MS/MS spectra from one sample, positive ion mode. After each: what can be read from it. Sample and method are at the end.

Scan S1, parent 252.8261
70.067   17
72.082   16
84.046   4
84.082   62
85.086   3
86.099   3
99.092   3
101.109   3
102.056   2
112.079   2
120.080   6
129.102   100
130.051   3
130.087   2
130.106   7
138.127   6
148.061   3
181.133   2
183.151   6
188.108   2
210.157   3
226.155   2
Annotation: Not annotated. RT 47 s.

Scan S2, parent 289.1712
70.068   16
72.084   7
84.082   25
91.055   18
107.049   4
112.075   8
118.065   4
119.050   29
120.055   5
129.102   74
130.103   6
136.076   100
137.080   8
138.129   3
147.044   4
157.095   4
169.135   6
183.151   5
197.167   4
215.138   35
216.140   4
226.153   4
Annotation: Tentative formulas, best first: C13H25N2O5+ (score 0.09, explains 82%). Fragments with one fitting formula: 91.055 C7H7+, 84.082 C5H10N+. Possible markers: 91.055 (benzyl or tropylium), 84.082 (lysine or pipecolate immonium). RT 52 s.

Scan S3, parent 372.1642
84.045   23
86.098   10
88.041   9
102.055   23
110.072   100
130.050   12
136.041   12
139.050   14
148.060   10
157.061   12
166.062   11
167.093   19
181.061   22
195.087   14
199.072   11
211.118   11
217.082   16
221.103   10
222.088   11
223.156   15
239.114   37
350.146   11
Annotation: Fragments with one fitting formula: 102.055 C4H8NO2+, 88.041 C3H6NO2+, 86.098 C5H12N+, 84.045 C4H6NO+. Possible markers: 84.045 (glutamate or glutamine fragment). RT 54 s.

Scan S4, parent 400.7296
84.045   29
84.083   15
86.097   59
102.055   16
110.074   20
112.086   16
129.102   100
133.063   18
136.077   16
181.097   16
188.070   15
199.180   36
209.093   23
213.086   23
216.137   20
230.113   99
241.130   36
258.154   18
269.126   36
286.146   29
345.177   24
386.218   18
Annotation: Fragments with one fitting formula: 102.055 C4H8NO2+, 86.097 C5H12N+, 84.045 C4H6NO+. Possible markers: 86.097 (leucine or isoleucine immonium), 84.045 (glutamate or glutamine fragment). RT 55 s.

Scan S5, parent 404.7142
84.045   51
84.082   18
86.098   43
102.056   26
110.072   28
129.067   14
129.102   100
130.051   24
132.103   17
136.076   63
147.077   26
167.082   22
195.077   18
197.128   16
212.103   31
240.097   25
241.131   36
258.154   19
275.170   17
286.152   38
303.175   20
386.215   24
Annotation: Fragments with one fitting formula: 102.056 C4H8NO2+, 84.082 C5H10N+, 84.045 C4H6NO+. Possible markers: 84.082 (lysine or pipecolate immonium), 84.045 (glutamate or glutamine fragment). RT 55 s.

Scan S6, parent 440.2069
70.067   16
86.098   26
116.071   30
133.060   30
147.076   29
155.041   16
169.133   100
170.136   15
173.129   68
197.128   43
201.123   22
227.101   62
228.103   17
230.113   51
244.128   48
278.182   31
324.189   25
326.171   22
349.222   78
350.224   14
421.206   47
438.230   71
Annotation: Fragments with one fitting formula: 116.071 C5H10NO2+, 86.098 C5H12N+. Possible markers: 86.098 (leucine or isoleucine immonium). RT 57 s.

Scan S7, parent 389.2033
84.046   39 (C4H6NO+)
86.098   17 (C5H12N+)
102.056   36 (C4H8NO2+)
129.066   100 (C5H9N2O2+)
132.102   40 (C6H14NO2+)
147.077   27 (C5H11N2O3+)
167.081   16 (C8H11N2O2+)
178.050   8 (C9H8NO3+)
195.077   27 (C9H11N2O3+ (loss of C7H18N2O4))
197.129   40 (C10H17N2O2+ (loss of C6H12N2O5))
198.131   7
212.101   21 (C9H14N3O3+ (loss of C7H15NO4))
223.071   15
230.139   20 (C11H20NO4+ (loss of C5H9N3O3))
240.097   21 (C10H14N3O4+ (loss of C6H15NO3))
242.151   28 (C11H20N3O3+ (loss of C5H9NO4))
243.134   60 (C11H19N2O4+ (loss of C5H10N2O3))
244.137   9
258.108   8 (C10H16N3O5+ (loss of C6H13NO2))
308.162   7 (C15H22N3O4+ (loss of CH7NO3))
354.165   7 (C16H24N3O6+ (loss of H2O + NH3))
355.185   8
Annotation: [M+H]+ of C16H28N4O7; a weak lead is Glu-Gln-Leu, CC(C)CC(NC(=O)C(CCC(N)=O)NC(=O)C(N)CCC(=O)O)C(=O)O or something close to it. Likely class: Carboxylic acids and derivatives. (p = 0.51). RT 58 s.
Ranked candidates for C16H28N4O7 [M+H]+: Glu-Gln-Leu, CC(C)CC(NC(=O)C(CCC(N)=O)NC(=O)C(N)CCC(=O)O)C(=O)O 0.24; Glu-Gln-Ile, CCC(C)C(NC(=O)C(CCC(N)=O)NC(=O)C(N)CCC(=O)O)C(=O)O 0.06; Gln-Glu-Leu, CC(C)CC(NC(=O)C(CCC(=O)O)NC(=O)C(N)CCC(N)=O)C(=O)O 0.03; other 0.67

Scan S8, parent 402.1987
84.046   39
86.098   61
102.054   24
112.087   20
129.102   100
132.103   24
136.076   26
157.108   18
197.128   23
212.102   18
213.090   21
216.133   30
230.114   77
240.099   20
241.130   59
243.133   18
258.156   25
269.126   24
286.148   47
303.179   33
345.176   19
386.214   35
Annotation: Tentative formulas, best first: C21H28N3O5+ (score 0.41, explains 91%). Fragments with one fitting formula: 102.054 C4H8NO2+, 86.098 C5H12N+, 84.046 C4H6NO+. Possible markers: 86.098 (leucine or isoleucine immonium), 84.046 (glutamate or glutamine fragment). RT 58 s.

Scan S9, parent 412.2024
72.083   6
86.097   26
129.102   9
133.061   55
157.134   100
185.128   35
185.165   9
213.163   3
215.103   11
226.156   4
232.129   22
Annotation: Fragments with one fitting formula: 86.097 C5H12N+, 72.083 C4H10N+. Possible markers: 86.097 (leucine or isoleucine immonium). RT 58 s.

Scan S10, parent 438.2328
70.066   18 (C4H8N+)
86.097   13 (C5H12N+)
116.071   15 (C5H10NO2+)
129.102   18 (C6H13N2O+)
133.062   9
155.042   16
169.134   77 (C9H17N2O+)
197.129   38
227.102   40
230.111   11
278.184   46
279.189   9
305.192   15
306.180   10
323.205   18
324.191   25
326.173   15 (C15H24N3O5+ (loss of C3H9N2NaO))
349.221   99
350.224   19
421.206   86 (C18H30N4NaO6+ (loss of NH3))
422.208   14
438.232   100 (precursor)
Annotation: C18H33N5NaO6+; most likely C18H33N5O6 as [M+Na]+. No structure assigned. Another ion of the same compound would help confirm this. (p = 0.71). RT 62 s.

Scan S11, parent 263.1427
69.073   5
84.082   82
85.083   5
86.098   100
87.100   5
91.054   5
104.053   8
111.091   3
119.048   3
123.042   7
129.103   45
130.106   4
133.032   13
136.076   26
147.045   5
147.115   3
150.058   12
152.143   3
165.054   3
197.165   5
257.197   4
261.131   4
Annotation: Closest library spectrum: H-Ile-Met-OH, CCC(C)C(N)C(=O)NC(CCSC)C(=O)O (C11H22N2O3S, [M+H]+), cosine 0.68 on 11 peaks; too weak to name it. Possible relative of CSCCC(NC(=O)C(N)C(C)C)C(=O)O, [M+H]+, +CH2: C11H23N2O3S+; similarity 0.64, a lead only. Tentative formulas, best first: C11H23N2O3S+ (score 0.15, explains 78%). Fragments with one fitting formula: 86.098 C5H12N+, 84.082 C5H10N+. Possible markers: 86.098 (leucine or isoleucine immonium), 84.082 (lysine or pipecolate immonium). RT 63 s.

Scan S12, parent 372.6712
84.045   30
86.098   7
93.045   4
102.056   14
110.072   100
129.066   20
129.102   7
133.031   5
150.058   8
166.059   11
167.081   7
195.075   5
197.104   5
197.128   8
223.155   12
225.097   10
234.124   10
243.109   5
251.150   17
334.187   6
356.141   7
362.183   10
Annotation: Fragments with one fitting formula: 102.056 C4H8NO2+, 86.098 C5H12N+, 84.045 C4H6NO+. Possible markers: 84.045 (glutamate or glutamine fragment). RT 63 s.

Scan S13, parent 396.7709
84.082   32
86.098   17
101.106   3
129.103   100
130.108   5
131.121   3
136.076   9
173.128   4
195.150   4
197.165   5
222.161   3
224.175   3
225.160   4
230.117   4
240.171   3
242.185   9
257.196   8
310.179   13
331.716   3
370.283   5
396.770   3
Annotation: Fragments with one fitting formula: 86.098 C5H12N+, 84.082 C5H10N+. Possible markers: 86.098 (leucine or isoleucine immonium), 84.082 (lysine or pipecolate immonium). RT 63 s.

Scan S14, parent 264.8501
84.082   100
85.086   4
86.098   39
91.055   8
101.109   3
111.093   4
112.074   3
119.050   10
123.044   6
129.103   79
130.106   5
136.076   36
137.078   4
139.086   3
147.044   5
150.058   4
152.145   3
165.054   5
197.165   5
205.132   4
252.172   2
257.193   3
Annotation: No confident match or formula. RT 66 s.

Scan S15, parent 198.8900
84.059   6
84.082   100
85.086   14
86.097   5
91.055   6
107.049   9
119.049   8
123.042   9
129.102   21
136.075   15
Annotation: No confident match or formula. RT 68 s.

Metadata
Source given for the study: food metagenome
Acquired on: maXis
Material: Cheese_goat_soft_not_bloomy
Extract: ethanol
Method: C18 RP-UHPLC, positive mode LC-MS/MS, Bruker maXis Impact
Food description: herbed goat cheese
Study: GFOP - Food - Plate22 grain complex
